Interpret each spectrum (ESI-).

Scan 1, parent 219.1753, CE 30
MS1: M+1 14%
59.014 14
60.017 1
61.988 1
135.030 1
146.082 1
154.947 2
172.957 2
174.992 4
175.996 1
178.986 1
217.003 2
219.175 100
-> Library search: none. No confident formula. RT = 1.7 min

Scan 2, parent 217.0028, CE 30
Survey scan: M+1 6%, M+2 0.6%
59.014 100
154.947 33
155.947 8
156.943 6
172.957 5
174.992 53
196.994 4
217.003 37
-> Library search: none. No confident formula. Neutral losses: C2H2O to 174.992. Low-mass fragments fit 59.014 C2H3O2-. RT = 1.5 min

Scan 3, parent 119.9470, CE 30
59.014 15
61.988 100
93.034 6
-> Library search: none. No confident formula. RT = 1.4 min

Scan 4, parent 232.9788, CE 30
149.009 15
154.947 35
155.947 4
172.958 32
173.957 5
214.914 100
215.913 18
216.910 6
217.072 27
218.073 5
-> Reads as inorganic or metal-containing ion. The spectrum may be mixed. RT = 1.6 min

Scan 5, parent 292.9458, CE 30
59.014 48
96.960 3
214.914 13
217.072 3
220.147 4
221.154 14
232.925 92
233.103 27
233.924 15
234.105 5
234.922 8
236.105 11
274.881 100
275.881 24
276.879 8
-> Reads as inorganic or metal-containing ion. The spectrum may be mixed. RT = 1.6 min

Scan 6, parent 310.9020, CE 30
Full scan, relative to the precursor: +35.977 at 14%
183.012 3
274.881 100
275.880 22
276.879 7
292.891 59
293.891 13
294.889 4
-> Reads as inorganic or metal-containing ion. RT = 1.6 min

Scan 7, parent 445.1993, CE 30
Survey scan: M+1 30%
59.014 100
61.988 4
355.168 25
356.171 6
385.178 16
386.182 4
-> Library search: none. No confident formula. Neutral losses: C2H4O2 to 385.178. Low-mass fragments fit 59.014 C2H3O2-. RT = 1.5 min

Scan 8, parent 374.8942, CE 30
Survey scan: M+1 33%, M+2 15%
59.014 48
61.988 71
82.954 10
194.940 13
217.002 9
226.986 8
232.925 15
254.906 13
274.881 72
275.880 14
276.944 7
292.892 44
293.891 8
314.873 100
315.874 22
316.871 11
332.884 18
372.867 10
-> Reads as inorganic or metal-containing ion. RT = 1.6 min

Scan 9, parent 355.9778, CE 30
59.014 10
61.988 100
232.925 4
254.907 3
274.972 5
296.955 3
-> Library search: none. Formula candidates: C13H11BrNO6-, score 0.73. Low-mass fragments fit 59.014 C2H3O2-. RT = 1.5 min

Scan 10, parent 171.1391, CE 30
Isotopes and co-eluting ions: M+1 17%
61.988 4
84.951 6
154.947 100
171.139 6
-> C10H19O2-; most likely C10H20O2 as [M-H]-. No structure assigned. Some main peaks are unassigned, so the spectrum may be mixed. RT = 1.4 min

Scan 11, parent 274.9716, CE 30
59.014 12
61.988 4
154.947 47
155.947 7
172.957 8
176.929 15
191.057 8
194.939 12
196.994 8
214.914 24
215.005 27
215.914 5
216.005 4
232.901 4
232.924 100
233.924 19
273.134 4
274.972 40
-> Reads as inorganic or metal-containing ion. RT = 1.4 min

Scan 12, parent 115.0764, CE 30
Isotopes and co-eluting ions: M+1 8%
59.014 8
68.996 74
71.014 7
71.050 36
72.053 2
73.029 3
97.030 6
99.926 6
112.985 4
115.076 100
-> C6H11O2-; most likely C6H12O2 as [M-H]-. No structure assigned. RT = 1.6 min

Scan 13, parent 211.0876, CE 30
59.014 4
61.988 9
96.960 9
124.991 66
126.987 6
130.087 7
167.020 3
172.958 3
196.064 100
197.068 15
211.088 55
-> C13H11N2O-; most likely C13H12N2O as [M-H]-. No structure assigned. The spectrum may be mixed. RT = 1.4 min.
Possible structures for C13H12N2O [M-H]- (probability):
  Harmine, COc1ccc2c(c1)[nH]c1c(C)nccc12: 16%
  none of these: 84%
Peaks:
  196.064 C12H8N2O-•
  211.088 C13H11N2O- precursor

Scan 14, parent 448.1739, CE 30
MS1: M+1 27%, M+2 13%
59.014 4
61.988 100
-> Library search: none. Formula candidates: C19H31NO9P-, score 0.77. RT = 1.5 min

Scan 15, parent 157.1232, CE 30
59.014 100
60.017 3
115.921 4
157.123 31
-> [M-H]- of C9H18O2; best candidate, uncertain: Heptyl acetate, CCCCCCCOC(C)=O. The spectrum may be mixed. RT = 1.5 min.
Possible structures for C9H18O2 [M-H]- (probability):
  Heptyl acetate, CCCCCCCOC(C)=O: 66%
  none of these: 34%
Peaks:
  59.014 C2H3O2-
  157.123 C9H17O2- precursor

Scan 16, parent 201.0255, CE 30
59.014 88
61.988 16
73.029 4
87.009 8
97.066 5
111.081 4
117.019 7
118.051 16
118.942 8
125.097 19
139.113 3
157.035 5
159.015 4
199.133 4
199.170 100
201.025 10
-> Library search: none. No confident formula. RT = 1.4 min

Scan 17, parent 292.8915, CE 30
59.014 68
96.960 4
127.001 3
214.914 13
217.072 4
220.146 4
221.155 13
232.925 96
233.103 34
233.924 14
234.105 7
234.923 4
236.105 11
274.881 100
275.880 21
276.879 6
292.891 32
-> Reads as inorganic or metal-containing ion. This scan alone may not settle the call. RT = 1.6 min

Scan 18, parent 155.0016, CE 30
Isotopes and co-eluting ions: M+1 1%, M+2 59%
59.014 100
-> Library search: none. Formula candidates: C3H7O5S-, score 0.50. Top candidate: [M-H]- of C3H8O5S. Low-mass fragments fit 59.014 C2H3O2-. RT = 1.4 min

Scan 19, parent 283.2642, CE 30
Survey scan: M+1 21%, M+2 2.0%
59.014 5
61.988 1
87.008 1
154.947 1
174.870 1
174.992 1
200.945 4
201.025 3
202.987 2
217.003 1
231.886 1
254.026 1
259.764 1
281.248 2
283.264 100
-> The ion is C18H35O2-. RT = 1.5 min

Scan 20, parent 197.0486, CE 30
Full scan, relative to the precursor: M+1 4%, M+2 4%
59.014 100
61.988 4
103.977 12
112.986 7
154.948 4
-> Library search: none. Formula candidates: C6H13O5S-, score 0.72. Top candidate: [M-H]- of C6H14O5S. Low-mass fragments fit 59.014 C2H3O2-. RT = 1.7 min

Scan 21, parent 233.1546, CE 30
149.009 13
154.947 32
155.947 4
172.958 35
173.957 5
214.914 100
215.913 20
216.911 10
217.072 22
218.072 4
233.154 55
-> Reads as inorganic or metal-containing ion. The spectrum may be mixed. RT = 1.6 min

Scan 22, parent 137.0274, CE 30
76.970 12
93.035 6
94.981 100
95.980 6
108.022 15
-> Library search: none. Formula candidates: C4H9O3S-, score 0.42. Neutral losses: C3H6 to 94.981. The spectrum may be mixed. RT = 1.6 min

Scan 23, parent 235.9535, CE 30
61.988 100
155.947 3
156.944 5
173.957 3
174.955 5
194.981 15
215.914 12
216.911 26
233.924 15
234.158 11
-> Reads as inorganic or metal-containing ion. RT = 1.7 min

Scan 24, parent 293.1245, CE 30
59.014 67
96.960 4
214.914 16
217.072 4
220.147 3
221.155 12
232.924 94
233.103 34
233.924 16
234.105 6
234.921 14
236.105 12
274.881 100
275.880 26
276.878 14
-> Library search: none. No confident formula. Neutral losses: C2H4O2 to 233.103. Low-mass fragments fit 59.014 C2H3O2-. The spectrum may be mixed. RT = 1.6 min

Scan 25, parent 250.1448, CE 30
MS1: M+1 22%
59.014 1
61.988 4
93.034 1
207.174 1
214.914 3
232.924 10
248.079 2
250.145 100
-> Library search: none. No confident formula. Low-mass fragments fit 93.034 C6H5O-, 59.014 C2H3O2-. RT = 1.7 min

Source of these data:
Organism: Homo sapiens
Acquired on: Thermo Q Exactive Orbitrap
Run details: clinical group: treatment-resistant depression; treatment: ayahuasca; material: blood serum; sample source: Blood serum
Dataset: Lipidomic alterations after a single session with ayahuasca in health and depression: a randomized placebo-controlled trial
